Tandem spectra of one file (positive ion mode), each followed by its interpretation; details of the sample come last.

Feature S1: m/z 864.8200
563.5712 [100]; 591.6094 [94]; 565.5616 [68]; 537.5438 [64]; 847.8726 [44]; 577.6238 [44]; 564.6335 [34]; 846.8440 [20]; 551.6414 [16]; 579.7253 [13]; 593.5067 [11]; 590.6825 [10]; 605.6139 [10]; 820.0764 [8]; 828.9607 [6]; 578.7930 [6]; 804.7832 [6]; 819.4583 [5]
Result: Ion formula probably C55H108NO5+. What was isolated is the M+2 isotope of that ion. Eluted at 4320 s.

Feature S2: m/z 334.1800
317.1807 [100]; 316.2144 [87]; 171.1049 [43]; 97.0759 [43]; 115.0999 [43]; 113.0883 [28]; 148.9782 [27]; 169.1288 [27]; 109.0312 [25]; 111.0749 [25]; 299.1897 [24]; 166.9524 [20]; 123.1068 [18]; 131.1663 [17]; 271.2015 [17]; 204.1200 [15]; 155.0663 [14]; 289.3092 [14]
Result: Small ions: 97.0759 C5H9N2+. Eluted at 4476 s.

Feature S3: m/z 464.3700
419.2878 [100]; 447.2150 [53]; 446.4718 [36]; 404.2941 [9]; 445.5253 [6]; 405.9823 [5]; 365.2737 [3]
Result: Ion formula probably C28H50NO4+. Much of the strong signal is not assigned to this ion. Eluted at 4646 s.

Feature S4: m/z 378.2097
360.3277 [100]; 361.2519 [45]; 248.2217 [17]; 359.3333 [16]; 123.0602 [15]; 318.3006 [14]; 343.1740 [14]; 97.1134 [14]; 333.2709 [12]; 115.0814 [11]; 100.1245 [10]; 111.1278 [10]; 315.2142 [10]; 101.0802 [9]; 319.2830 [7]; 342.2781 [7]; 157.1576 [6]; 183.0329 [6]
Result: Neutral losses: H2O + NH3 to 343.1740. Small ions: 157.1576 C10H21O+. Eluted at 4443 s.

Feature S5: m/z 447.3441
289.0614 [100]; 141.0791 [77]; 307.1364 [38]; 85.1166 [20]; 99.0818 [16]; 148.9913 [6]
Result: Ion formula probably C28H47O4+. A better scan would help confirm this. Much of the strong signal is not assigned to this ion. Eluted at 4816 s.

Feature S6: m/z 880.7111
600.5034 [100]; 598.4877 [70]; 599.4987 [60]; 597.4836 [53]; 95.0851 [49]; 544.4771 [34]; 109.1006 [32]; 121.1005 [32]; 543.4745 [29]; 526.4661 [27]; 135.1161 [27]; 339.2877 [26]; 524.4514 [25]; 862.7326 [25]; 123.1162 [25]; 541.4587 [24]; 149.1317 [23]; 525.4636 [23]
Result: Small ions: 149.1317 C11H17+, 135.1161 C10H15+, 123.1162 C9H15+, 121.1005 C9H13+, 109.1006 C8H13+, 95.0851 C7H11+. Eluted at 4107 s.

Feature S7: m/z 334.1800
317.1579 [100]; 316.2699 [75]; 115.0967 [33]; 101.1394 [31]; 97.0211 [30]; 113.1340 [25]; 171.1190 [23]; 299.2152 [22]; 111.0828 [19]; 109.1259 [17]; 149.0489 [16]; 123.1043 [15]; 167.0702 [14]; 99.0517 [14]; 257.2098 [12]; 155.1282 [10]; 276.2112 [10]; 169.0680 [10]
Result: Small ions: 155.1282 C7H15N4+, 115.0967 C4H11N4+. Eluted at 5050 s.

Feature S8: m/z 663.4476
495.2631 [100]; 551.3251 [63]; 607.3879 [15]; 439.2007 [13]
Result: [M+H]+ of C42H63O4P, probably Tris(2,4-di-tert-butylphenyl)phosphate, CC(C)(C)c1ccc(OP(=O)(Oc2ccc(C(C)(C)C)cc2C(C)(C)C)Oc2ccc(C(C)(C)C)cc2C(C)(C)C)c(C(C)(C)C)c1. Class: Organic phosphoric acids and derivatives. Confidence 0.80. Eluted at 4266 s.
Annotated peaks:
- 607.3879: C38H56O4P+
- 551.3251: C34H48O4P+
- 495.2631: C30H40O4P+
- 439.2007: C26H32O4P+
Ranked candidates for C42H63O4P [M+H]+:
- Tris(2,4-di-tert-butylphenyl)phosphate, CC(C)(C)c1ccc(OP(=O)(Oc2ccc(C(C)(C)C)cc2C(C)(C)C)Oc2ccc(C(C)(C)C)cc2C(C)(C)C)c(C(C)(C)C)c1: 80%
- tris(3,5-ditert-butylphenyl) phosphate, CC(C)(C)c1cc(OP(=O)(Oc2cc(C(C)(C)C)cc(C(C)(C)C)c2)Oc2cc(C(C)(C)C)cc(C(C)(C)C)c2)cc(C(C)(C)C)c1: 4%
- not listed: 16%

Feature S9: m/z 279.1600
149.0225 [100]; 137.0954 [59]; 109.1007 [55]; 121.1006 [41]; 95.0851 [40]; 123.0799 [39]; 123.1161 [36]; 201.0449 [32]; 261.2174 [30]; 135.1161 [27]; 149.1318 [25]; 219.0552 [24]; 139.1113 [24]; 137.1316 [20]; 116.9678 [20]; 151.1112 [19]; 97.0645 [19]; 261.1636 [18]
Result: Small ions: 151.1112 C10H15O+, 149.1318 C11H17+, 139.1113 C9H15O+, 137.1316 C10H17+, 137.0954 C9H13O+, 135.1161 C10H15+, 123.1161 C9H15+, 123.0799 C8H11O+, 121.1006 C9H13+, 109.1007 C8H13+, 97.0645 C6H9O+, 95.0851 C7H11+. Formula candidates: C13H27O4S+ (78% of fragment height). Eluted at 4425 s.

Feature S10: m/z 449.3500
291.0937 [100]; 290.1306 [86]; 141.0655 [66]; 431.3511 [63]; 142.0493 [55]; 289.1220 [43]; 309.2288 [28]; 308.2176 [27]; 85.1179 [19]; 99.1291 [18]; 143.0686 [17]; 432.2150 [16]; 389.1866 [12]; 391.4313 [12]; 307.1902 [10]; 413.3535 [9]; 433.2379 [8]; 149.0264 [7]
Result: Small ions: 142.0493 C6H8NO3+, 141.0655 C6H9N2O2+. Eluted at 4595 s.

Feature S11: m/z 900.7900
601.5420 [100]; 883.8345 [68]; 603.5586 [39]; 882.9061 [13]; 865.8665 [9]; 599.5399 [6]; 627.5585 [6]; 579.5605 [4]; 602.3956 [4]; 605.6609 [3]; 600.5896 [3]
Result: Ion formula probably C55H107NNaO6+. This ion alone may not settle the call. Eluted at 4458 s.

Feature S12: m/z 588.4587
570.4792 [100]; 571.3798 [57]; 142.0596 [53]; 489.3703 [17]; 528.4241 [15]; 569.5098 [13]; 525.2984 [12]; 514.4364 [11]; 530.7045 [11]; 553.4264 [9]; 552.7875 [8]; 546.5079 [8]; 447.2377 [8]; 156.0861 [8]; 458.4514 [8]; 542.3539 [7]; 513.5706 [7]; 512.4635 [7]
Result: Ion formula probably C36H62NO5+. A better scan would help confirm this. Eluted at 4409 s.

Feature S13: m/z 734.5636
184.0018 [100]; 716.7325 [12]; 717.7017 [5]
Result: Formula candidates: C40H81NO8P+ (44% of fragment height). The first would be C40H80NO8P as [M+H]+. Eluted at 5041 s.

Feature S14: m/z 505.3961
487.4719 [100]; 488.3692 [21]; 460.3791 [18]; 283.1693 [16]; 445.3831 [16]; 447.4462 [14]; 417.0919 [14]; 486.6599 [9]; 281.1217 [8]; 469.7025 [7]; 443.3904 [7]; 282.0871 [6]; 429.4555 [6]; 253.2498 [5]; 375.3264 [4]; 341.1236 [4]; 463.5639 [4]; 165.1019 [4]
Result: Ion formula probably C30H53N2O4+. Eluted at 4265 s.

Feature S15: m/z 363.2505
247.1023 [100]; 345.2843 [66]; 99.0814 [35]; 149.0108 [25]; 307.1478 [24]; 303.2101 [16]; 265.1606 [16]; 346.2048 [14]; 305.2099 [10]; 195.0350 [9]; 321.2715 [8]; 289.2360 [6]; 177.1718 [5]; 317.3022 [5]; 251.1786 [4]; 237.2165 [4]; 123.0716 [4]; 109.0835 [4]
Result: Ion formula probably C22H35O4+. Much of the strong signal is not assigned to this ion. Eluted at 4677 s.

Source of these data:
Organism or sample type: Mus musculus
MS platform: LTQ Orbitrap Velos
Study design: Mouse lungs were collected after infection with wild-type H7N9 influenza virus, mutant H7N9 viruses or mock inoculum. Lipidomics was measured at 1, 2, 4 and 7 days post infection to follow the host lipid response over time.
Material: lung
Time: 2 days
Method: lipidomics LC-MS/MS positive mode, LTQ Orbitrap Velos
Treatment: mock infection (PBS)
Project: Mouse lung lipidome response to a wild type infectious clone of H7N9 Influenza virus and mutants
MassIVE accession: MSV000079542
